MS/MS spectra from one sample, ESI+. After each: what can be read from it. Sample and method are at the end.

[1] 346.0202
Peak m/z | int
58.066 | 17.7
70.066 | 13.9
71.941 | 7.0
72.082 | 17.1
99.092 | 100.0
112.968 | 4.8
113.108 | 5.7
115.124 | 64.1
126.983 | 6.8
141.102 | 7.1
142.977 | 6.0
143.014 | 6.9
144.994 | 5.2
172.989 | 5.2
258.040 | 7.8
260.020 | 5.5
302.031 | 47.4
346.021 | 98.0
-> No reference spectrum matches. No formula scored well. Small ions: 115.124 C6H15N2+, 99.092 C5H11N2+, 58.066 C3H8N+. Retention 872 s.

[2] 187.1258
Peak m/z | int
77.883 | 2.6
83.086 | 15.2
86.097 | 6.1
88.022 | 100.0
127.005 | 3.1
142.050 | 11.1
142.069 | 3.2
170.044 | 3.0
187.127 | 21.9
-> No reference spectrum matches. No formula scored well. Small ions: 86.097 C5H12N+, 83.086 C6H11+. Retention 873 s.

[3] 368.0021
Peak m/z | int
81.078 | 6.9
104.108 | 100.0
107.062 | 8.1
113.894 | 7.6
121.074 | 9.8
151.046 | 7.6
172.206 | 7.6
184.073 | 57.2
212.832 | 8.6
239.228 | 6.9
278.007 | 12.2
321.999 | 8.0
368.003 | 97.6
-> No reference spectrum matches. No formula scored well. Small ions: 104.108 C5H14NO+. Possible markers: 104.108 (choline). Retention 874 s.

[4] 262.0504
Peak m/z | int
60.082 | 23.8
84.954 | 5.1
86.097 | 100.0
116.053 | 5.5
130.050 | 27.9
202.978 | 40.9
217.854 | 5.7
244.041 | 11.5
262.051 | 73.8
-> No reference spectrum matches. No formula scored well. Small ions: 130.050 C5H8NO3+, 60.082 C3H10N+. Retention 875 s.

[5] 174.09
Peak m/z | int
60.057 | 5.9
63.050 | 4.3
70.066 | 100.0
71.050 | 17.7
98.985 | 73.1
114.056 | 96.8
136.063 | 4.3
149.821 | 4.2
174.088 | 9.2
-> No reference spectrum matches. No formula scored well. Small ions: 114.056 C5H8NO2+, 71.050 C4H7O+, 70.066 C4H8N+. Possible markers: 70.066 (proline immonium). Retention 877 s.

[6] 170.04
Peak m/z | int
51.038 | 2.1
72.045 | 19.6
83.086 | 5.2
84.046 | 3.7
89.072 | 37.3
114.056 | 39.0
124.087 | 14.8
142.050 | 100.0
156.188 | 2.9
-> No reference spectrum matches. No formula scored well. Retention 877 s.

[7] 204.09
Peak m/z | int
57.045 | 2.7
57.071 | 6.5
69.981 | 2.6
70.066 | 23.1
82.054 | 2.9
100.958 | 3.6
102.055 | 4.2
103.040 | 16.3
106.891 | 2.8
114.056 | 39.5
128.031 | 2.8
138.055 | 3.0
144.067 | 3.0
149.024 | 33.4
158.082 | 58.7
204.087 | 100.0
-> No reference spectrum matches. No formula scored well. Small ions: 144.067 C6H10NO3+, 70.066 C4H8N+, 57.071 C4H9+. Possible markers: 70.066 (proline immonium). Retention 878 s.

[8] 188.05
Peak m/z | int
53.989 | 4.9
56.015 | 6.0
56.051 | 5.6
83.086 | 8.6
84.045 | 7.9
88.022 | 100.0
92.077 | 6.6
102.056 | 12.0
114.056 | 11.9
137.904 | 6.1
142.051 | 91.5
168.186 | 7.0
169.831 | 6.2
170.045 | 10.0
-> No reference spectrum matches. No formula scored well. Small ions: 114.056 C5H8NO2+, 102.056 C4H8NO2+, 83.086 C6H11+. Retention 878 s.

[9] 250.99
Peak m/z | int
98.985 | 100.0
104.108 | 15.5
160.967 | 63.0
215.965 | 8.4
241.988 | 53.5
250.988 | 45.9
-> Reads as inorganic or metal-containing ion. Retention 880 s.

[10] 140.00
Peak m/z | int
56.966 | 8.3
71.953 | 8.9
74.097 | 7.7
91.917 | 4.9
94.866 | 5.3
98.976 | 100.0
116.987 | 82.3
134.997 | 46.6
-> Reads as inorganic or metal-containing ion. Retention 880 s.

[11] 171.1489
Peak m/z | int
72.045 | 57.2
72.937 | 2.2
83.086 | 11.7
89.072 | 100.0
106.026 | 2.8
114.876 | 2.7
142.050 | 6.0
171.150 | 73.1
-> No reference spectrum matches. No formula scored well. Small ions: 89.072 C3H9N2O+, 83.086 C6H11+, 72.045 C3H6NO+. Retention 882 s.

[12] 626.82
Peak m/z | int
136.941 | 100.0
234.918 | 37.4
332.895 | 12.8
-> Reads as inorganic or metal-containing ion. This scan alone may not settle the call. Retention 887 s.

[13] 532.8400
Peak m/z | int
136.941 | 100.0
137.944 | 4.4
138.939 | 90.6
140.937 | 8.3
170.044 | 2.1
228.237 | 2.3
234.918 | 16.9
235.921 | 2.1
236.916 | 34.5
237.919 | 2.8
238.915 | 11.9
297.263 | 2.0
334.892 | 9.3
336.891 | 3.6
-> Reads as inorganic or metal-containing ion. Retention 890 s.

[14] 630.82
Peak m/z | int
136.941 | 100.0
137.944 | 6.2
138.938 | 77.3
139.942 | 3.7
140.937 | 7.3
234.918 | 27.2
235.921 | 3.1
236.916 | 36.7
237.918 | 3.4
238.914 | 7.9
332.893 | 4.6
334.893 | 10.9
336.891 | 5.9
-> Reads as inorganic or metal-containing ion. Retention 899 s.

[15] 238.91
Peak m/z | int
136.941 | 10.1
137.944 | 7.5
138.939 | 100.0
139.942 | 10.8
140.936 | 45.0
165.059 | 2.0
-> Reads as inorganic or metal-containing ion. Retention 901 s.

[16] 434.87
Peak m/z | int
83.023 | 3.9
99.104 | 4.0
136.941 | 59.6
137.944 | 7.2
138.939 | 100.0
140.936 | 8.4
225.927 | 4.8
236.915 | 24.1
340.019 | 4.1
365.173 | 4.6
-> Reads as inorganic or metal-containing ion. Retention 903 s.

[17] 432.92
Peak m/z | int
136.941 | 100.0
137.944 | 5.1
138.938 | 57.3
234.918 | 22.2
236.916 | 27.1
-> Reads as inorganic or metal-containing ion. Retention 904 s.

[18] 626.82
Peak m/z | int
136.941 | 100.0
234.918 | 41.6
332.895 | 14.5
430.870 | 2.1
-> Reads as inorganic or metal-containing ion. This scan alone may not settle the call. Retention 908 s.

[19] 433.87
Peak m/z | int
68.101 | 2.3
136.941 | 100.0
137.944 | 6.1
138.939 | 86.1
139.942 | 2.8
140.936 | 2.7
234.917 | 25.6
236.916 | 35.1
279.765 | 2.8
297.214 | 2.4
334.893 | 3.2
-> Reads as inorganic or metal-containing ion. Retention 908 s.

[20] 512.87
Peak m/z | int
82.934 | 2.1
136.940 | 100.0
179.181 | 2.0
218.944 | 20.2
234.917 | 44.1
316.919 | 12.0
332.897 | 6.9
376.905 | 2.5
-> Reads as inorganic or metal-containing ion. Retention 909 s.

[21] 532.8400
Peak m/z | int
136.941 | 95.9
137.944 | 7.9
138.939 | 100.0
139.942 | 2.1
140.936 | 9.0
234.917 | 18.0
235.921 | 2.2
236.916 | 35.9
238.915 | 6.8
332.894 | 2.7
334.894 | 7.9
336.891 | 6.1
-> Reads as inorganic or metal-containing ion. Retention 911 s.

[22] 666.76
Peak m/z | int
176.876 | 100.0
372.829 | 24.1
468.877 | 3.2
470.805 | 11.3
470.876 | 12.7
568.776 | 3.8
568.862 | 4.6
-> Reads as inorganic or metal-containing ion. Retention 911 s.

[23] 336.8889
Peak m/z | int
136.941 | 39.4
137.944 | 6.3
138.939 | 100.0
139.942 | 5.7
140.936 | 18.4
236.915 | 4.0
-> Reads as inorganic or metal-containing ion. Retention 911 s.

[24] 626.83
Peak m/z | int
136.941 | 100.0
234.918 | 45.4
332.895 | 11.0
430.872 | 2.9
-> Reads as inorganic or metal-containing ion. This scan alone may not settle the call. Retention 919 s.

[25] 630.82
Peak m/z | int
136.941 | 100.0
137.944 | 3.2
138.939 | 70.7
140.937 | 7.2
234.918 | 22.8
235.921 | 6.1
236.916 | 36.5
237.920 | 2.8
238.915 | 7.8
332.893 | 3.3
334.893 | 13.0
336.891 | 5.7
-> Reads as inorganic or metal-containing ion. Retention 921 s.

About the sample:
Source: Caulobacter_sp
Acquired on: Q Exactive
Preparation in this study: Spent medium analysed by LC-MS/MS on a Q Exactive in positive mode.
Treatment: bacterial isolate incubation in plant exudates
Strain: URHA0033
Material: spent medium
Method: Q Exactive, positive mode, LC-MS/MS
Dataset: Avena isolates exudates uptake
Keywords: Avena, isolates, exudates, uptake
